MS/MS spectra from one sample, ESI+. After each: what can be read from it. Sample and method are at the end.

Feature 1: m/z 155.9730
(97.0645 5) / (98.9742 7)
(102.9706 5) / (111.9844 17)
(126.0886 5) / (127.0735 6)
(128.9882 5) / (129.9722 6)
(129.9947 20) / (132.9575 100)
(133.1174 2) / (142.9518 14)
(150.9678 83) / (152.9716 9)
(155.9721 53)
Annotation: Likely inorganic or metal-containing ion. Estimated probability 0.80. tR 0.4 min.

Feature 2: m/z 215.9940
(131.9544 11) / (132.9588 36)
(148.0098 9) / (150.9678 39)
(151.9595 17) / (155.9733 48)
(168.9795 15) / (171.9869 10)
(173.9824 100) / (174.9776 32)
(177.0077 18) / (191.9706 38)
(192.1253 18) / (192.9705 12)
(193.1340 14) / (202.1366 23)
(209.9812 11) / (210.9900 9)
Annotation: Likely inorganic or metal-containing ion. A better scan would help confirm this. Estimated probability 0.78. tR 0.4 min.

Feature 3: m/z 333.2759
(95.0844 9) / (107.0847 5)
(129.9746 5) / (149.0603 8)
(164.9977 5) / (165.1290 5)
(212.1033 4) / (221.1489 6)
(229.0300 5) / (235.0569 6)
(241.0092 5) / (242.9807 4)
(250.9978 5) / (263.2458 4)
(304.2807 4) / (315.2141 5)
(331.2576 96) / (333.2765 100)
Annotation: Best ion formula, uncertain: C22H37O2+. A better scan would help confirm this. tR 0.4 min.

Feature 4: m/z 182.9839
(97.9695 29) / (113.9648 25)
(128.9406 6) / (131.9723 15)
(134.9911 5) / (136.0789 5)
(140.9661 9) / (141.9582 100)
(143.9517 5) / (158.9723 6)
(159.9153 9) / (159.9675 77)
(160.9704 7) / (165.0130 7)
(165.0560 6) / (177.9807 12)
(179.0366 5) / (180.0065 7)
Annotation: Likely inorganic or metal-containing ion. Estimated probability 0.80. tR 0.4 min.

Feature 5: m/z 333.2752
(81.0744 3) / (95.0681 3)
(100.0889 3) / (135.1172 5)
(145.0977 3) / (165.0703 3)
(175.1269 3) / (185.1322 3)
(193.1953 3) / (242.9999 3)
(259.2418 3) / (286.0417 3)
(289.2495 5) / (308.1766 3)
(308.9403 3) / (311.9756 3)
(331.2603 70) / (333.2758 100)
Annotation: Best ion formula, uncertain: C22H37O2+. A better scan would help confirm this. tR 0.4 min.

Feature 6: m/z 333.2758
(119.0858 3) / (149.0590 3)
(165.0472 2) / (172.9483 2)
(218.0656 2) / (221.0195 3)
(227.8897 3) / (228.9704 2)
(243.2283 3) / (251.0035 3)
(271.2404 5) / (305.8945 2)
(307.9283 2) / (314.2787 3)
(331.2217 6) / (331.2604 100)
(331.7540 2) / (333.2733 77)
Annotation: Formula candidates: C22H37O2+ (38% of fragment height). tR 0.4 min.

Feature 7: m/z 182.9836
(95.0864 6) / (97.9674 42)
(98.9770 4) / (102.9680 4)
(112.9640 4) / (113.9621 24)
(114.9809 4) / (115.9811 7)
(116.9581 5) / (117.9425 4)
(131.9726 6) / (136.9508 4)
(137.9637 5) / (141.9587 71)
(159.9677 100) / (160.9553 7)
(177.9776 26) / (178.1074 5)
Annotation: Likely inorganic or metal-containing ion. Estimated probability 0.80. tR 0.4 min.

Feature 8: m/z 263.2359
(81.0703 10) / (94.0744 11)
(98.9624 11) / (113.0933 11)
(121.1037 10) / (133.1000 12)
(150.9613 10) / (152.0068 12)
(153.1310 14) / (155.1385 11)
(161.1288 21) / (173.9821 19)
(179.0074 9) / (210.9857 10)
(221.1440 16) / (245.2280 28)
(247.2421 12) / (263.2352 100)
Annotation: Best ion formula, uncertain: C18H31O+. tR 0.4 min.

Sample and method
Acquired on: maXis
Sample: run type: blank
Study: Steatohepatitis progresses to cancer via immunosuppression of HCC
Tags: HCC, NAFLD, NASH
